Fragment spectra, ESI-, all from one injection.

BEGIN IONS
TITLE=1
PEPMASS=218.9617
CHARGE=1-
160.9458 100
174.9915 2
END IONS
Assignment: Ion formula probably C8H5Cl2O3-. This scan alone may not settle the call. Some main peaks are unassigned, so the spectrum may be mixed. Observed at 1832 s. Energy setting: 35.

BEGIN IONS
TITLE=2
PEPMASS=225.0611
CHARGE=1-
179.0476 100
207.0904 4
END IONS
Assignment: Ion formula probably C7H13O8-. Some main peaks are unassigned, so the spectrum may be mixed. Observed at 1834 s. Energy setting: 35.

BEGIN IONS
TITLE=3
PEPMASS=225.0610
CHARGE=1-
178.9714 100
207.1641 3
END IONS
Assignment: Ion formula probably C7H13O8-. This scan alone may not settle the call. Some main peaks are unassigned, so the spectrum may be mixed. Observed at 1835 s. Energy setting: 35.

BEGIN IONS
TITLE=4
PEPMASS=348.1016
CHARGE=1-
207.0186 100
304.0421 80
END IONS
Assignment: Ion formula probably C16H18N3O4S-. This scan alone may not settle the call. Some main peaks are unassigned, so the spectrum may be mixed. Observed at 1834 s. Energy setting: 35.

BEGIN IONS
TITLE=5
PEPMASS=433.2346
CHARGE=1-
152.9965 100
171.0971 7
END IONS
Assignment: Tentatively the lipid LPA 18:2 (C21H39O7P, [M-H]-). This scan alone may not settle the call. Confidence 0.67. Observed at 1835 s. Energy setting: 35.
Fragment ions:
  152.9965 = C3H6O5P-

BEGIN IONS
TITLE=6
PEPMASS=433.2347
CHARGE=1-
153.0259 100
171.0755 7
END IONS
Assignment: Ion formula probably C21H38O7P-. This scan alone may not settle the call. Some main peaks are unassigned, so the spectrum may be mixed. Observed at 1833 s. Energy setting: 35.

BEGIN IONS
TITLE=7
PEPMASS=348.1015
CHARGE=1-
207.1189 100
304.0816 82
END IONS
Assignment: Ion formula probably C16H18N3O4S-. This scan alone may not settle the call. Some main peaks are unassigned, so the spectrum may be mixed. Observed at 1832 s. Energy setting: 35.

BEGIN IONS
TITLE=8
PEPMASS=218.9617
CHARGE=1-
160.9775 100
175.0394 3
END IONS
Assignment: Ion formula probably C8H5Cl2O3-. Some main peaks are unassigned, so the spectrum may be mixed. Observed at 1834 s. Energy setting: 35.

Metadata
Listed for the study as a whole: Jatropha curcas, blank sample
MS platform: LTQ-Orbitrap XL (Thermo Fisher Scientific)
Sample: isolate: KDRI2022_SE15_JC0002; dev stage: stage 2; tissue: fruit; organism: Jatropha curcas
Dataset: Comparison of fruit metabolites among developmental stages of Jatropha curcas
